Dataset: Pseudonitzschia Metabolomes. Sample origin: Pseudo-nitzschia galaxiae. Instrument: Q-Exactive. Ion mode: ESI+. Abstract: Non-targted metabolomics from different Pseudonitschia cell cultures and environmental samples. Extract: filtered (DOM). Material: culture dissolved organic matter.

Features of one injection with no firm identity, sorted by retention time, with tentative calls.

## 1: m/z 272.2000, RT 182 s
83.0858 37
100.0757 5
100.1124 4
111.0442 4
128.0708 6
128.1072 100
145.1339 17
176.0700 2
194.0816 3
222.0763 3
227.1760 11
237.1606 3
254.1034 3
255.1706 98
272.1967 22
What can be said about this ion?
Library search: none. No formula scored well. Fragments with one fitting formula: 128.1072 C7H14NO+, 83.0858 C6H11+.

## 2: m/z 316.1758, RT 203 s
81.0703 15 C6H9+
87.0442 7 C4H7O2+
88.0759 9 C4H10NO+
99.0443 8 C5H7O2+
100.0757 62 C5H10NO+
102.0914 31 C5H12NO+
111.0441 7 C6H7O2+
116.0709 26 C5H10NO2+
123.1172 45 C9H15+ loss of C6H11NO6
142.0866 14 C7H12NO2+ loss of C8H14O4
143.0707 9 C7H11O3+ loss of C8H15NO3
189.0921 7 C12H13O2+ loss of C3H13NO4
198.1493 100 C11H20NO2+ loss of C4H6O4
231.1226 8 C11H19O5+ loss of C4H7NO
235.0976 11 C13H15O4+ loss of C2H11NO2
252.1251 7
256.1169 14 C12H18NO5+ loss of C3H8O
281.1022 14
298.1276 11
299.1133 8
Best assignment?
C15H26NO6+; most likely C15H25NO6 as [M+H]+. No structure assigned.
Possible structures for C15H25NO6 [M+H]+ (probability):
CC1(C)CC(OC(=O)CCC(=O)O)CC(C)(C)N1CC(=O)O (in silico) 17%
C=CC(=O)OCCOC(=O)OC1CC(C)(C)N(O)C(C)(C)C1 5%
something else 78%

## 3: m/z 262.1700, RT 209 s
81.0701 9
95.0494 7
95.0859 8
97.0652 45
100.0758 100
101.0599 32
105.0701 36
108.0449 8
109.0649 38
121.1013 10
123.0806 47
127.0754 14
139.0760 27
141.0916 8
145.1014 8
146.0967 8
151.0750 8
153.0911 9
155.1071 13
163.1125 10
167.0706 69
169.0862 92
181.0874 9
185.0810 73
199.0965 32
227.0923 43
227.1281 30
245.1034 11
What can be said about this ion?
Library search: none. No formula scored well. Fragments with one fitting formula: 100.0758 C5H10NO+, 97.0652 C6H9O+, 95.0859 C7H11+, 81.0701 C6H9+.

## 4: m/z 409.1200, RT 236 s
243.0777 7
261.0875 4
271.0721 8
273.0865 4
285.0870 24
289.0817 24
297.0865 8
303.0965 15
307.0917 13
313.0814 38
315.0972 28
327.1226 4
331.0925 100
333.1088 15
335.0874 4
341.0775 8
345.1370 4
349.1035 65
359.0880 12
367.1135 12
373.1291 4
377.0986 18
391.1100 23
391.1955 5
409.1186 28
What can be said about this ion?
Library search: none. Candidate ion formulas, none certain: C16H22N2NaO9+, score 0.22. Losses from the precursor: H2O to 391.1100.

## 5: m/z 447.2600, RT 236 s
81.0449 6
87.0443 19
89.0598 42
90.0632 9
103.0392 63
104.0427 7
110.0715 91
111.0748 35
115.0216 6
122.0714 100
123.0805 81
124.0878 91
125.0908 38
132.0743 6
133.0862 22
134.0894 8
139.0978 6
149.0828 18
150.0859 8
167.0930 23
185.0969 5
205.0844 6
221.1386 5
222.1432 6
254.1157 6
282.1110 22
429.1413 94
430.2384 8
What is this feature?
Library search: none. No formula scored well. Fragments with one fitting formula: 139.0978 C6H11N4+, 133.0862 C6H13O3+, 122.0714 C6H8N3+, 103.0392 C4H7O3+, 89.0598 C4H9O2+, 87.0443 C4H7O2+, 81.0449 C4H5N2+.

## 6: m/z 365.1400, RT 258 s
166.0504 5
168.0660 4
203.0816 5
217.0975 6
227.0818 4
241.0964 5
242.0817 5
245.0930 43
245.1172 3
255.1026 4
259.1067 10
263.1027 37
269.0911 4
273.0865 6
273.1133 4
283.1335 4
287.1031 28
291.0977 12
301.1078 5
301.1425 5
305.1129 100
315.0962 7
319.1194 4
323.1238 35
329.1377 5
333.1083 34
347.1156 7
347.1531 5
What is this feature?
Reads as metal adduct ion.

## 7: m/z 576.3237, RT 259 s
82.9012 2
87.0443 100 C4H7O2+
89.0597 26 C4H9O2+
103.0392 96 C4H7O3+
103.0753 5 C5H11O2+
113.0600 3
123.8709 3
131.0705 16 C6H11O3+
133.0861 19 C6H13O3+
147.0650 7 C6H11O4+
153.0027 3
157.0874 3
159.1662 3
159.9041 3
202.1208 3
235.1179 3
313.1269 3
447.3490 6
What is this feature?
Tentatively CC(=O)OCCOCCOCCOCCOCCOCCOCCOCCOCCOCCOCC(=O)O (C24H46O14, [M+NH4]+). Class: Carboxylic acids and derivatives.
Possible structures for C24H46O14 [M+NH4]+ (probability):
CC(=O)OCCOCCOCCOCCOCCOCCOCCOCCOCCOCCOCC(=O)O 52%
O=CCOCCOCCOCCOCCOCCOCCOCCOCCOCCOCCOCC(=O)O 6%
something else 42%

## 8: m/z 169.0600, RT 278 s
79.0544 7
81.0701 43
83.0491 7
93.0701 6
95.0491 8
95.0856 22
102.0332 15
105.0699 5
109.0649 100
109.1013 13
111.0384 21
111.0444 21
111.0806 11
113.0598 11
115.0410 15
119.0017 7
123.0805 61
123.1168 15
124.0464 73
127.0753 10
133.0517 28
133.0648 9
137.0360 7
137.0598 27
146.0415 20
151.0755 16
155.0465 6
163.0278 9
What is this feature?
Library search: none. No formula scored well. Fragments with one fitting formula: 111.0444 C6H7O2+, 102.0332 C7H4N+.

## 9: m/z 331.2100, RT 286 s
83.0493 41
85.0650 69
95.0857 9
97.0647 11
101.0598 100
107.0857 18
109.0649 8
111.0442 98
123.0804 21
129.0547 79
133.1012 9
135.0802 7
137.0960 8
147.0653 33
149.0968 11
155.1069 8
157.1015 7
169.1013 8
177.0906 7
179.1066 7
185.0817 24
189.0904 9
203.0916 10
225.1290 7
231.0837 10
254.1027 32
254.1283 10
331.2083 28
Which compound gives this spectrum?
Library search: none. Candidate ion formulas, none certain: C17H31O6+, score 0.22. Fragments with one fitting formula: 169.1013 C13H13+, 157.1015 C12H13+, 155.1069 C9H15O2+, 149.0968 C10H13O+, 133.1012 C10H13+, 129.0547 C6H9O3+, 111.0442 C6H7O2+, 109.0649 C7H9O+, 107.0857 C8H11+, 101.0598 C5H9O2+, 95.0857 C7H11+, 85.0650 C5H9O+, 83.0493 C5H7O+.

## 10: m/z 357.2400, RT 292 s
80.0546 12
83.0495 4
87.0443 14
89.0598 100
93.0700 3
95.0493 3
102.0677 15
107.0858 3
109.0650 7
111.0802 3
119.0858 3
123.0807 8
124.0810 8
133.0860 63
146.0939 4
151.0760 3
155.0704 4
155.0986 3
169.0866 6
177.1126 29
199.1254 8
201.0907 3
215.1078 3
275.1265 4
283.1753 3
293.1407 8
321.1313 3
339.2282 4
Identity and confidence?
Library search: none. Candidate ion formulas, none certain: C18H33N2O5+, score 0.44. Fragments with one fitting formula: 123.0807 C8H11O+, 109.0650 C7H9O+, 89.0598 C4H9O2+, 87.0443 C4H7O2+.

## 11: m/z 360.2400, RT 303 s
79.0545 7 C6H7+
91.0542 14 C7H7+
93.0699 7 C7H9+
97.0649 6 C6H9O+
102.0550 61 C4H8NO2+
105.0700 13 C8H9+
107.0855 23 C8H11+
110.0965 6 C7H12N+
119.0858 15 C9H11+
120.0656 19 C4H10NO3+
133.1014 24 C10H13+
134.1046 15
135.0806 16 C9H11O+
136.0843 6
146.0964 7 C10H12N+
161.0965 16 C11H13O+ loss of C7H21NO5
162.0998 18
169.0862 8 C9H13O3+ loss of C9H21NO3
197.1357 6
205.1349 42
206.1373 70
215.0804 6
241.1419 7
297.1341 6
299.1821 36
328.1305 15
342.2265 17 C18H32NO5+ loss of H2O
360.2390 100 C18H34NO6+ (precursor)
Best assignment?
C18H34NO6+; most likely C18H33NO6 as [M+H]+. No structure assigned. A better scan would help confirm this.

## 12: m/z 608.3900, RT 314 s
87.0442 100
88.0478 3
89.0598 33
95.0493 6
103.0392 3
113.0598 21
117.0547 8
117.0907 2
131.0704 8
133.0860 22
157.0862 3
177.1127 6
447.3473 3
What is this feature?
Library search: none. Candidate ion formulas, none certain: C32H54N3O8+, score 0.43; C30H59NO9P+, score 0.19. Fragments with one fitting formula: 133.0860 C6H13O3+, 131.0704 C6H11O3+, 117.0547 C5H9O3+, 113.0598 C6H9O2+, 95.0493 C6H7O+, 89.0598 C4H9O2+, 87.0442 C4H7O2+.

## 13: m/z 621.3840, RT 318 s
79.9853 4
89.0599 20
127.0755 22 C7H11O2+
128.0788 5
133.0860 10
621.3863 100 C30H54N4NaO8+ (precursor)
Which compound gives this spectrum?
[M+Na]+ of C30H54N4O8; a weak lead is O=C(O)CCCCCNC(=O)CCCCCNC(=O)CCCCCNC(=O)CCCCCNC(=O)CCCCC(=O)O or something close to it. Another ion of the same compound would help confirm this.

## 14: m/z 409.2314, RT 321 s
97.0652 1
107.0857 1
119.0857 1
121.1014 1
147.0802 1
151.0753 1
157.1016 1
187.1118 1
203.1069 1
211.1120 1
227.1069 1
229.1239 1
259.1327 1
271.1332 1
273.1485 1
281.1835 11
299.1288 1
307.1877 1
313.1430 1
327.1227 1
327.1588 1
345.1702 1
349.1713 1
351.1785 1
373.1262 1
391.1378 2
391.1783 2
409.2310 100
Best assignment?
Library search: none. No formula scored well. Fragments with one fitting formula: 157.1016 C12H13+, 121.1014 C9H13+, 119.0857 C9H11+, 107.0857 C8H11+, 97.0652 C6H9O+.

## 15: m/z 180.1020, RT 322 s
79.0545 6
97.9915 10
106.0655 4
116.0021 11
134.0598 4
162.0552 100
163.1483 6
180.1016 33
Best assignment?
Ion formula C10H14NO2+; adduct and structure open. Some main peaks are unassigned, so the spectrum may be mixed.

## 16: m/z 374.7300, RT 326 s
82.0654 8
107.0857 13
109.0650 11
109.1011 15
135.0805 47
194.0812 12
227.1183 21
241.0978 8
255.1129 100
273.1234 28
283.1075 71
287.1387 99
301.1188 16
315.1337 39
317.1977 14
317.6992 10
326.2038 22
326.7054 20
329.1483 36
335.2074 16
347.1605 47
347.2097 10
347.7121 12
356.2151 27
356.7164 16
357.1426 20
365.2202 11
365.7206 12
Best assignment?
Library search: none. No formula scored well. Fragments with one fitting formula: 109.1011 C8H13+, 109.0650 C7H9O+, 107.0857 C8H11+, 82.0654 C5H8N+.

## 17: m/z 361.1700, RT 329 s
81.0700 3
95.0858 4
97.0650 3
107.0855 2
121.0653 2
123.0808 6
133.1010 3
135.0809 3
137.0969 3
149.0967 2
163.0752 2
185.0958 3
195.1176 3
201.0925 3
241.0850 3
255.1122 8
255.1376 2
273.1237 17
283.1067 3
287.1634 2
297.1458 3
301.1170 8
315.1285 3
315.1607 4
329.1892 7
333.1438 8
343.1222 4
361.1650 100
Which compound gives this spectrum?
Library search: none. No formula scored well. Losses from the precursor: C2H6O to 315.1285. Fragments with one fitting formula: 149.0967 C10H13O+, 137.0969 C9H13O+, 135.0809 C9H11O+, 133.1010 C10H13+, 123.0808 C8H11O+, 121.0653 C8H9O+, 107.0855 C8H11+, 97.0650 C6H9O+, 95.0858 C7H11+, 81.0700 C6H9+.

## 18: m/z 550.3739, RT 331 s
140.0679 4
140.1072 59 C8H14NO+
226.8768 5
231.7913 5
238.1530 5
532.3610 11 C31H50NO6+ loss of H2O
550.3777 100 C31H52NO7+ (precursor)
What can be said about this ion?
C31H52NO7+; most likely C31H51NO7 as [M+H]+. No structure assigned. A better scan would help confirm this.

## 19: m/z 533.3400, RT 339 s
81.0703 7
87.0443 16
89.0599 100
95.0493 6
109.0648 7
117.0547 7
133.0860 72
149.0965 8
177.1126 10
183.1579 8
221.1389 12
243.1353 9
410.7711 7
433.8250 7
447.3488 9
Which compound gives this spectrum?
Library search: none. No formula scored well. Fragments with one fitting formula: 149.0965 C10H13O+, 117.0547 C5H9O3+, 95.0493 C6H7O+, 89.0599 C4H9O2+, 87.0443 C4H7O2+, 81.0703 C6H9+.
